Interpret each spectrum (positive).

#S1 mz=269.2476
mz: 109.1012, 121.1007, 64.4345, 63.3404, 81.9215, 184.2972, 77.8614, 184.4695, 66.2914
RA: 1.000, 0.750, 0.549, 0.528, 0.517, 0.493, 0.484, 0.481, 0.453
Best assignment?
Main product ions: 121.1007 C9H13+, 109.1012 C8H13+. Best ion formula, uncertain: C17H33O2+. Some main peaks are unassigned, so the spectrum may be mixed. The spectrum may be mixed. Elutes at 226 s. CE 30.

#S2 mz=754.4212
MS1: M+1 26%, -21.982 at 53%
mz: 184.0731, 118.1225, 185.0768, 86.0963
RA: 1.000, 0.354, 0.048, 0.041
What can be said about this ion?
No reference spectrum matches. No formula scored well. By mass alone: 118.1225 C6H16NO+. Elutes at 227 s. CE 30.

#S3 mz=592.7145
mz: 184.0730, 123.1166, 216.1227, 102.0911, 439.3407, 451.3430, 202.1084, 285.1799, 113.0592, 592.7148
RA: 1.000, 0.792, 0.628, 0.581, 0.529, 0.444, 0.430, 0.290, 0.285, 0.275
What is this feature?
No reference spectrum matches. No formula scored well. By mass alone: 123.1166 C9H15+, 113.0592 C6H9O2+, 102.0911 C5H12NO+. The spectrum may be mixed. Elutes at 233 s. CE 30.

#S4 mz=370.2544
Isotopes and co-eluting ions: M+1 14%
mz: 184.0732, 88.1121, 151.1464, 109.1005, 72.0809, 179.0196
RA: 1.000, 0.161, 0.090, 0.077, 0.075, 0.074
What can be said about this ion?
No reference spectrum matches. No formula scored well. By mass alone: 88.1121 C5H14N+, 72.0809 C4H10N+. Elutes at 233 s. CE 30.

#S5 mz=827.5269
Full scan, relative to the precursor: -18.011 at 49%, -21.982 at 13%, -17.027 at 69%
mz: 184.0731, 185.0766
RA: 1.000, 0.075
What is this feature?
Best ion formula, uncertain: C44H77NO11P+. The selected precursor is its M+1 isotope peak. Elutes at 236 s. CE 30.

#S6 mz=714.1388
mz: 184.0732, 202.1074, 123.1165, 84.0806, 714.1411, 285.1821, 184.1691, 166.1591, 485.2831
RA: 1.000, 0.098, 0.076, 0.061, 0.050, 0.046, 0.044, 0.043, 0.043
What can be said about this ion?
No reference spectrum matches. No formula scored well. By mass alone: 123.1165 C9H15+, 84.0806 C5H10N+. The spectrum may be mixed. Elutes at 238 s. CE 30.

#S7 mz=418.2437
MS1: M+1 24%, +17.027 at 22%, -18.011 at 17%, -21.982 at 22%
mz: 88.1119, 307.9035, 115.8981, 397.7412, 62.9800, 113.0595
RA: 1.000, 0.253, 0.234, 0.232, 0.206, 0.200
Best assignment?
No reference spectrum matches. Tentative formulas, best first: C20H36NO8+ (43% of fragment height). By mass alone: 113.0595 C6H9O2+, 88.1119 C5H14N+. Elutes at 247 s. CE 30.

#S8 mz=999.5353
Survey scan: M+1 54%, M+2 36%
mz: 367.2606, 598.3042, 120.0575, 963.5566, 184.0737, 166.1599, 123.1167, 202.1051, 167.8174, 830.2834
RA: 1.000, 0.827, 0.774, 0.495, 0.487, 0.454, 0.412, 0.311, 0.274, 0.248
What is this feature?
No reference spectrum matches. No formula scored well. Mass differences fit HCl to 963.5566. By mass alone: 123.1167 C9H15+. Elutes at 261 s. CE 30.

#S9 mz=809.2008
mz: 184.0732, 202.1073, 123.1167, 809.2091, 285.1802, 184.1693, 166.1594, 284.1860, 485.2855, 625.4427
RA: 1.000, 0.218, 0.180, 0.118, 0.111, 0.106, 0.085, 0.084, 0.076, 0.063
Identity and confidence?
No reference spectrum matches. No formula scored well. By mass alone: 123.1167 C9H15+. The spectrum may be mixed. Elutes at 262 s. CE 30.

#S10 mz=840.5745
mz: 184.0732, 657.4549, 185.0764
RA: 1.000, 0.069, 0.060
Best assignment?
Best ion formula, uncertain: C46H83NO10P+. The spectrum may be mixed. Elutes at 277 s. CE 30.
Chance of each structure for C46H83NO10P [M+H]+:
CCCCCC=CCC1OC1CCCCCCCC(=O)OC(COC(=O)CCCCCCCCCCc1oc(CCC)c(C)c1C)COP(=O)(O)OCC[N+](C)(C)C, p=0.04
CCCCCC=CCC1OC1CCCCCCCC(=O)OC(COC(=O)CCCCCCCCc1oc(CCCCC)c(C)c1C)COP(=O)(O)OCC[N+](C)(C)C, p=0.04
CCCCCC=CCC1OC1CCCCCCCC(=O)OCC(COP(=O)(O)OCC[N+](C)(C)C)OC(=O)CCCCCCCCCCc1oc(CCC)c(C)c1C, p=0.04
CCCCCC1OC1CC=CCCCCCCCC(=O)OCC(COP(=O)(O)OCC[N+](C)(C)C)OC(=O)CCCCCCCCCCc1oc(CCC)c(C)c1C, p=0.03
not listed, p=0.85

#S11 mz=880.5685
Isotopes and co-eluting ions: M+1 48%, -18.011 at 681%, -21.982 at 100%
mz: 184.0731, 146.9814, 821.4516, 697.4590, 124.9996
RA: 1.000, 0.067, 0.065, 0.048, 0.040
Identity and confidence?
Tentatively the lipid PC 40:7;O3 (C48H82NO11P, [M+H]+). Elutes at 288 s. CE 30.

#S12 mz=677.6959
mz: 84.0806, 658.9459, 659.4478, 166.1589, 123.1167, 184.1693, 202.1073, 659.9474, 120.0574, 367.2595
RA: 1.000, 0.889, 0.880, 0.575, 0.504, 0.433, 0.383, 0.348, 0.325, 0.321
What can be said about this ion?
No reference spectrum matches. No formula scored well. By mass alone: 166.1589 C11H20N+, 123.1167 C9H15+, 84.0806 C5H10N+. Commonly read as 84.0806 (lysine or pipecolate immonium), though other structures fit. The spectrum may be mixed. Elutes at 289 s. CE 30.

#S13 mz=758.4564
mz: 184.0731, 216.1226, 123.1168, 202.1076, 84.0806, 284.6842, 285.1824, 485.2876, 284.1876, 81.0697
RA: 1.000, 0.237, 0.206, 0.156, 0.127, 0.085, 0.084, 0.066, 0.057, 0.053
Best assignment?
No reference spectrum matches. No formula scored well. By mass alone: 123.1168 C9H15+, 84.0806 C5H10N+, 81.0697 C6H9+. The spectrum may be mixed. Elutes at 291 s. CE 30.

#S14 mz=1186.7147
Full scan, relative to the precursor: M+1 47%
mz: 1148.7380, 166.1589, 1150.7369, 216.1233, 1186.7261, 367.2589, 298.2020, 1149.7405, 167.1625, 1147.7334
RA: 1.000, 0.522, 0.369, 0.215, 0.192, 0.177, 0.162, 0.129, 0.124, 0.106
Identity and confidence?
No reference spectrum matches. No formula scored well. Mass differences fit HCl to 1150.7369. By mass alone: 166.1589 C11H20N+. Elutes at 294 s. CE 30.

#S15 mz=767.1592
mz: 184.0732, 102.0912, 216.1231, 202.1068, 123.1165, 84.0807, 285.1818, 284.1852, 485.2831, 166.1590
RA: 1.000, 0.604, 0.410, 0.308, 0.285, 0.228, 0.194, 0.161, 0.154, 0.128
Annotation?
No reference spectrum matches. No formula scored well. By mass alone: 166.1590 C11H20N+, 123.1165 C9H15+, 102.0912 C5H12NO+, 84.0807 C5H10N+. Commonly read as 84.0807 (lysine or pipecolate immonium), though other structures fit. The spectrum may be mixed. Elutes at 305 s. CE 30.

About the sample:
Source: Caenorhabditis elegans
Mass spectrometer: Thermo Orbitrap ID-X Tribrid
Study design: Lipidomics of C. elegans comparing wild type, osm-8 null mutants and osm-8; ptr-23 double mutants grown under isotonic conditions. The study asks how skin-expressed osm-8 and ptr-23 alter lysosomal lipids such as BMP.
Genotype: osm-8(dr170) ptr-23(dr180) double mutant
Material: whole worms (day 1 adults)
Time: day 1 adult
Medium: NGM plates with OP50, 51 mM NaCl
Method: positive mode lipidomics, C18
Study: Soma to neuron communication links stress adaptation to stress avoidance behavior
